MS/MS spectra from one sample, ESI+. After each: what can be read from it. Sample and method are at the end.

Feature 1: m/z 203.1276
79.0549;12.5 [C6H7+]
81.0704;13.5 [C6H9+]
83.0860;22.6 [C6H11+]
93.0703;11.7 [C7H9+]
95.0860;7.0 [C7H11+]
97.1017;86.6 [C7H13+]
105.0702;8.6 [C8H9+]
107.0859;37.8 [C8H11+]
125.0059;5.8
125.0962;100.0 [C8H13O+]
129.0705;6.3
131.0857;5.5 [C10H11+]
135.0806;23.5 [C9H11O+]
147.0555;6.4
153.0911;16.5 [C9H13O2+]
157.1011;22.2
159.1169;6.7
161.0962;10.0
175.1121;10.0
185.0962;8.7
186.0496;14.8
203.1270;38.3 [precursor]
ID: [M+H]+ of C10H18O4; best candidate, uncertain: COC(=O)CCCCCCCC(=O)O. Estimated probability 0.62. RT = 7.1 min.
Structure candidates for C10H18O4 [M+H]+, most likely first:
  COC(=O)CCCCCCCC(=O)O 0.62
  Sebacic acid, O=C(O)CCCCCCCCC(=O)O 0.09
  not listed 0.29

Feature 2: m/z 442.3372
87.0446;3.4
99.0809;4.9 [C6H11O+]
101.0965;3.8
115.0757;13.6 [C6H11O2+]
117.0913;100.0 [C6H13O2+]
175.1329;40.0 [C9H19O3+]
233.1746;16.0 [C12H25O4+]
251.1853;5.5 [C12H27O5+]
425.3110;11.4 [C21H45O8+]
ID: [M+NH4]+ of C21H44O8, probably PPG (7), CC(O)COC(C)COC(C)COC(C)COC(C)COC(C)COC(C)CO. Class: Organooxygen compounds. Estimated probability 0.76. RT = 7.1 min.
Structure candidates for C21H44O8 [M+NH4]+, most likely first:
  PPG (7), CC(O)COC(C)COC(C)COC(C)COC(C)COC(C)COC(C)CO 0.76
  CC(O)COCC(C)OCC(C)OCC(C)OCC(C)OCC(C)OCC(C)O 0.04
  not listed 0.20

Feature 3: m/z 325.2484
86.0970;34.4 [C5H12N+]
91.0547;31.6 [C7H7+]
93.0703;24.8 [C7H9+]
95.0861;23.5 [C7H11+]
121.1014;26.5 [C9H13+]
131.0856;33.3 [C10H11+]
133.1014;35.4 [C10H13+]
145.1012;26.0 [C11H13+]
147.1169;34.2 [C11H15+]
161.0960;28.4 [C11H13O+]
163.1117;25.2 [C11H15O+]
171.1170;23.8 [C13H15+]
175.1119;31.5 [C12H15O+]
191.1068;49.4
227.1791;23.3 [C17H23+]
237.1644;23.2
255.1743;61.4
272.2009;42.5 [C18H26NO+]
273.1850;100.0
290.2113;71.4 [C18H28NO2+]
291.1956;26.7
325.2484;30.4 [precursor]
ID: Ion C18H33N2O3+, likely [M+H]+ of C18H32N2O3; structure open. This scan alone may not settle the call. Estimated probability 0.81. RT = 7.0 min

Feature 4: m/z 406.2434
101.0601;10.4 [C5H9O2+]
111.0445;7.9 [C6H7O2+]
129.0548;9.7 [C6H9O3+]
147.0654;6.0 [C6H11O4+]
159.0805;4.9 [C11H11O+]
161.0959;5.2 [C11H13O+]
185.0963;27.9 [C13H13O+]
186.0995;33.9
203.1068;58.2 [C13H15O2+]
204.1102;73.5
215.1278;100.0 [C11H19O4+]
233.1382;6.5 [C11H21O5+]
267.1747;4.0
268.1776;13.5
277.1026;4.4
278.1054;8.1
286.1885;4.7
343.1829;6.3
371.1477;4.1
371.1852;6.3
388.2201;41.3
389.1959;5.7
ID: Best ion formula, uncertain: C19H36NO8+. Estimated probability 0.51. RT = 7.3 min

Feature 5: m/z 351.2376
101.0602;100.0 [C5H9O2+]
287.1644;3.3
333.1694;3.3
ID: Best ion formula, uncertain: C17H35O7+. This spectrum alone may not be enough to confirm it. Estimated probability 0.67. RT = 7.1 min

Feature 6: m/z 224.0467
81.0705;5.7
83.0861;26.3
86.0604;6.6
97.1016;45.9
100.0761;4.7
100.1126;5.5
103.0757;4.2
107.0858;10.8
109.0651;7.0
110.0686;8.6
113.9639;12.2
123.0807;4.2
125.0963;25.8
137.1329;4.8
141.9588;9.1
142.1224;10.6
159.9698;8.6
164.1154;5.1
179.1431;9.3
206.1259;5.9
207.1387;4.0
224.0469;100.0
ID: By mass alone: 123.0807 C8H11O+, 109.0651 C7H9O+, 107.0858 C8H11+, 86.0604 C4H8NO+, 81.0705 C6H9+. No confident formula. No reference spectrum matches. RT = 7.0 min

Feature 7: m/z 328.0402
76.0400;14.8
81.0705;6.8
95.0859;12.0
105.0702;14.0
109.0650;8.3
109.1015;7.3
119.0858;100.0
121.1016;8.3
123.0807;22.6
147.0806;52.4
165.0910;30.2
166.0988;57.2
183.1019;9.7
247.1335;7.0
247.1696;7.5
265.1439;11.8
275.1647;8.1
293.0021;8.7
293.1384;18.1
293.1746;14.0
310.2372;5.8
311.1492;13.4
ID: By mass alone: 123.0807 C8H11O+, 121.1016 C9H13+, 119.0858 C9H11+, 109.1015 C8H13+, 109.0650 C7H9O+, 105.0702 C8H9+, 95.0859 C7H11+, 81.0705 C6H9+. Formula candidates: C14H15ClNO4S+ (score 0.33, explains 64%). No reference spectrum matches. RT = 6.9 min

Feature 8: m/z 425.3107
81.0707;6.4 [C6H9+]
93.0706;4.5 [C7H9+]
95.0495;4.9 [C6H7O+]
95.0862;5.7 [C7H11+]
97.0654;7.2 [C6H9O+]
99.0811;5.9 [C6H11O+]
101.0967;4.0
105.0704;4.6 [C8H9+]
107.0862;4.6 [C8H11+]
115.0757;9.2 [C6H11O2+]
117.0913;100.0 [C6H13O2+]
121.1014;5.6 [C9H13+]
131.0860;4.0
133.1015;5.2 [C10H13+]
135.0806;3.8
145.1016;6.3 [C11H13+]
149.0960;3.7
157.1011;3.8
175.1128;3.9
175.1332;26.7 [C9H19O3+]
233.1744;5.7 [C12H25O4+]
344.1558;3.7
ID: Likely PPG (7), CC(O)COC(C)COC(C)COC(C)COC(C)COC(C)COC(C)CO or a close isomer (C21H44O8, [M+H]+). Class: Organooxygen compounds. Estimated probability 0.79. RT = 7.0 min.
Structure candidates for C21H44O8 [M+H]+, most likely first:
  PPG (7), CC(O)COC(C)COC(C)COC(C)COC(C)COC(C)COC(C)CO 0.29
  CC(O)COCC(C)OCC(C)OCC(C)OCC(C)OCC(C)OCC(C)O 0.05
  OCCCOCCCOCCCOCCCOCCCOCCCOCCCO 0.04
  not listed 0.62

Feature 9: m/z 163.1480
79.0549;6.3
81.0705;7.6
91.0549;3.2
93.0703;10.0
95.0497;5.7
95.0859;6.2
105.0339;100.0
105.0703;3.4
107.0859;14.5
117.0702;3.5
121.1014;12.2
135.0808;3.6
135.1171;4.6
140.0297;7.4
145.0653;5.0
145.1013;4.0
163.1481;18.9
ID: Composition C12H19+; not identified further. Possibly formed in the source. RT = 7.4 min

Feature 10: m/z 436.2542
83.0497;5.5 [C5H7O+]
101.0601;29.6 [C5H9O2+ from *CCCCC(=O)O]
111.0443;49.4 [C6H7O2+]
129.0547;65.4 [C6H9O3+]
147.0651;52.2 [C6H11O4+ from *OC(=O)CCCCC(=O)O]
183.1016;17.1 [C10H15O3+]
201.1121;100.0 [C10H17O4+]
329.1593;9.6
401.2176;6.0 [C20H33O8+]
ID: [M+NH4]+ of C20H34O9, probably (AA-BD)2 linear, O=C(O)CCCCC(=O)OCCCCOC(=O)CCCCC(=O)OCCCCO. Class: Hydroxy acids and derivatives. Estimated probability 0.82. RT = 7.4 min.
Structure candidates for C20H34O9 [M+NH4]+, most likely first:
  (AA-BD)2 linear, O=C(O)CCCCC(=O)OCCCCOC(=O)CCCCC(=O)OCCCCO 0.82
  not listed 0.18

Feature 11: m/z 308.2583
87.0446;14.9 [C4H7O2+]
95.0860;8.5 [C7H11+]
98.0606;11.4 [C5H8NO+]
102.0556;9.0 [C4H8NO2+]
104.0709;52.6 [C4H10NO2+]
116.0709;40.4 [C5H10NO2+]
119.0858;9.1 [C9H11+]
123.0807;8.0 [C8H11O+]
141.1275;10.5 [C9H17O+]
152.0789;7.7
170.1175;26.4 [C9H16NO2+]
172.1332;40.9 [C9H18NO2+]
184.1339;18.2 [C10H18NO2+]
238.1801;36.8 [C14H24NO2+]
240.1958;88.2 [C14H26NO2+]
244.1773;10.6
245.1547;12.2
273.1488;14.8
290.1470;8.3
290.1807;17.1
291.1597;19.1
308.2588;100.0 [precursor]
ID: Best ion formula, uncertain: C19H34NO2+. Estimated probability 0.79. RT = 7.0 min

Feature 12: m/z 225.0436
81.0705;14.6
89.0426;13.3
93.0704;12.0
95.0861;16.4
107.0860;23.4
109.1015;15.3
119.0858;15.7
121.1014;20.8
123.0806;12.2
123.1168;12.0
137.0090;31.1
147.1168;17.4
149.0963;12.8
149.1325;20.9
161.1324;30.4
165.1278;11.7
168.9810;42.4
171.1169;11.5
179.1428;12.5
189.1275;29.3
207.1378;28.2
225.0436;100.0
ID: Precursor loses C4H8 to 168.9810. By mass alone: 93.0704 C7H9+, 81.0705 C6H9+. No confident formula. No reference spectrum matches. RT = 7.2 min

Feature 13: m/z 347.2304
81.0704;2.8 [C6H9+]
95.0860;3.3 [C7H11+]
107.0862;2.8 [C8H11+]
109.0652;2.6 [C7H9O+]
109.1017;2.4 [C8H13+]
121.1015;3.0 [C9H13+]
123.0809;2.3 [C8H11O+]
131.0860;2.3 [C10H11+]
133.1014;2.5 [C10H13+]
135.0809;2.4 [C9H11O+]
159.1172;2.5 [C12H15+]
161.0957;2.5 [C11H13O+]
199.1121;2.3
213.1278;2.5 [C15H17O+]
227.1434;3.9 [C16H19O+]
269.1544;2.7
283.1688;3.9
301.1803;4.6
311.1646;3.6
329.1376;3.4
329.1751;8.4
347.2311;100.0 [precursor]
ID: Best ion formula, uncertain: C18H32N2NaO3+. This ion alone may not settle the call. Estimated probability 0.51. RT = 7.0 min

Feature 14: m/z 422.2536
100.1128;3.4
101.0238;4.2 [C4H5O3+]
101.0602;6.3 [C5H9O2+]
111.0444;10.0 [C6H7O2+]
129.0544;9.8 [C6H9O3+]
147.0650;7.6 [C6H11O4+]
157.1013;3.3
159.0802;5.7 [C11H11O+]
185.0961;50.5 [C13H13O+]
187.0969;8.7 [C9H15O4+]
201.1123;3.7
203.1066;100.0 [C13H15O2+]
215.1071;4.3 [C14H15O2+]
215.1272;31.2
267.1750;13.3
285.1845;6.0
287.1855;4.8 [C15H27O5+]
341.1744;3.3
359.1855;4.2 [C21H27O5+]
387.2173;79.9 [C23H31O5+]
405.1902;3.5
ID: Ion C23H36NO6+, likely [M+NH4]+ of C23H32O6; structure open. Estimated probability 0.84. RT = 7.3 min

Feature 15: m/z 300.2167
89.0603;16.4
93.0704;15.4 [C7H9+]
109.0651;20.7 [C7H9O+]
111.0443;13.9 [C6H7O2+]
123.0805;22.9 [C8H11O+]
124.0843;14.4
133.1014;18.8 [C10H13+]
140.1436;36.2
159.1171;19.6 [C12H15+]
169.0860;48.6 [C9H13O3+]
182.1539;46.7 [C11H20NO+]
201.1275;17.8 [C14H17O+]
205.1227;20.6 [C13H17O2+]
210.1490;100.0 [C12H20NO2+]
219.1377;27.7 [C14H19O2+]
223.1336;13.9 [C13H19O3+]
225.1121;14.7
237.1480;29.3
241.1445;14.1 [C13H21O4+]
247.1328;24.1
265.1436;66.2
283.1526;51.4
ID: Best ion formula, uncertain: C16H30NO4+. Estimated probability 0.65. RT = 7.0 min

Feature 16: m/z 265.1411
95.0861;5.5 [C7H11+]
105.0703;4.5 [C8H9+]
107.0859;6.1 [C8H11+]
109.1014;4.7 [C8H13+]
119.0860;6.2 [C9H11+]
121.1012;5.3 [C9H13+]
133.1012;5.0 [C10H13+]
135.0805;4.2 [C9H11O+]
135.1170;3.8 [C10H15+]
145.1010;6.7 [C11H13+]
159.1172;4.7 [C12H15+]
163.1119;3.6 [C11H15O+]
173.1328;5.0 [C13H17+]
205.1592;5.9
207.1359;7.3 [C11H20NaO2+]
219.1384;6.1
219.1736;5.4
220.1780;21.1
221.1516;4.5 [C12H22NaO2+]
247.1327;7.0
247.1697;7.9
265.1416;100.0 [precursor]
ID: Ion C13H22NaO4+, likely [M+Na]+ of C13H22O4; structure open. This ion alone may not settle the call. Estimated probability 0.85. RT = 7.3 min

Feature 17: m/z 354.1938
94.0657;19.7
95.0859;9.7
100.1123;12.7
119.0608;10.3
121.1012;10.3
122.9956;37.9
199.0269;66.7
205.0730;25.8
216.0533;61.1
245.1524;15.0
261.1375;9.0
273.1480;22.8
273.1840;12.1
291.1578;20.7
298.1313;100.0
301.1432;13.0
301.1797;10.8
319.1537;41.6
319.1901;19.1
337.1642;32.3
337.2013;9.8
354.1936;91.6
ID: Precursor loses C4H8 to 298.1313. By mass alone: 121.1012 C9H13+, 119.0608 C7H7N2+, 100.1123 C6H14N+, 95.0859 C7H11+, 94.0657 C6H8N+. No confident formula. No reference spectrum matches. RT = 7.2 min

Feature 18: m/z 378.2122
101.0600;9.4 [C5H9O2+]
111.0443;16.6 [C6H7O2+]
129.0546;15.1 [C6H9O3+]
147.0651;8.7 [C6H11O4+]
215.1277;100.0 [C11H19O4+]
ID: Ion C17H32NO8+, likely [M+NH4]+ of C17H28O8; structure open. Class: Carboxylic acids and derivatives. Estimated probability 0.99. RT = 7.2 min.
Structure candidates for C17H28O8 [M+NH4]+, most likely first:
  CC(C)(COC(=O)CCCCC(=O)O)COC(=O)CCCCC(=O)O 0.30
  6-[5-(5-carboxypentanoyloxy)pentoxy]-6-oxohexanoic acid, O=C(O)CCCCC(=O)OCCCCCOC(=O)CCCCC(=O)O 0.10
  6-[3-(5-carboxypentanoyloxy)pentoxy]-6-oxohexanoic acid, CCC(CCOC(=O)CCCCC(=O)O)OC(=O)CCCCC(=O)O 0.07
  6-[4-(5-carboxypentanoyloxy)pentoxy]-6-oxohexanoic acid, CC(CCCOC(=O)CCCCC(=O)O)OC(=O)CCCCC(=O)O 0.04
  not listed 0.49

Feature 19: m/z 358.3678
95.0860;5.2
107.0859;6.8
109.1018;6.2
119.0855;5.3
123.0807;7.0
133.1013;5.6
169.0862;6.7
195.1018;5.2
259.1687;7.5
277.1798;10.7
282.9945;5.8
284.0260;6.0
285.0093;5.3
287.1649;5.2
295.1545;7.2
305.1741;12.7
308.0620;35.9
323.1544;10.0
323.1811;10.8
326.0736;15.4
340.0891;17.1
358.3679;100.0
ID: Best ion formula, uncertain: C22H48NO2+. This spectrum alone may not be enough to confirm it. RT = 7.1 min

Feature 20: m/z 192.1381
91.0547;5.0 [C7H7+ from *c1cccc(C)c1]
100.0761;16.2 [C5H10NO+ from *C(=O)N(CC)CC]
119.0494;84.5 [C8H7O+ from *C(=O)c1cccc(C)c1]
192.1382;100.0 [precursor]
ID: [M+H]+ of C12H17NO, probably DEET, CCN(CC)C(=O)c1cccc(C)c1. Class: Benzene and substituted derivatives. Estimated probability 0.73. RT = 7.4 min.
Structure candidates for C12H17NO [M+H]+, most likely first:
  DEET, CCN(CC)C(=O)c1cccc(C)c1 0.73
  not listed 0.27

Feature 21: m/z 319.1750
81.0706;5.7 [C6H9+]
83.0497;5.3 [C5H7O+]
95.0861;5.9 [C7H11+]
101.0601;100.0 [C5H9O2+]
107.0860;5.6 [C8H11+]
111.0444;25.0 [C6H7O2+]
119.0860;6.4 [C9H11+]
121.1017;6.1 [C9H13+]
129.0549;20.7 [C6H9O3+]
133.1014;5.3 [C10H13+]
145.1013;5.1 [C11H13+]
147.0653;13.3 [C6H11O4+]
157.1016;5.1 [C12H13+]
159.1171;4.8 [C12H15+]
247.1161;10.6
255.1389;5.1
259.1336;5.1
273.1487;6.3
273.1845;4.9
283.1695;6.8
301.1434;9.6
301.1791;11.2
ID: Ion C15H27O7+, likely [M+H]+ of C15H26O7; structure open. Estimated probability 0.85. RT = 7.0 min.
Structure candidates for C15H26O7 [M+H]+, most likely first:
  5-[6-(4-hydroxybutoxy)-6-oxohexanoyl]oxypentanoic acid, O=C(O)CCCCOC(=O)CCCCC(=O)OCCCCO 0.14
  not listed 0.86

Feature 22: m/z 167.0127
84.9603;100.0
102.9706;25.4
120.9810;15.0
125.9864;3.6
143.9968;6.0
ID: Reads as inorganic or metal-containing ion. Estimated probability 0.80. RT = 7.4 min

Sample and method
Source given for the study: environmental samples
Acquired on: Q Exactive
Study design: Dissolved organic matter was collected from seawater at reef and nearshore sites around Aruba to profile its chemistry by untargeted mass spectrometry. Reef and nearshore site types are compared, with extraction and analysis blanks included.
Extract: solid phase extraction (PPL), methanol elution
Depth (m): 10
Method: C18 reverse phase, Q Exactive
Material: seawater dissolved organic matter
Setting: reef
Title: DOM samples from Aruba 2019
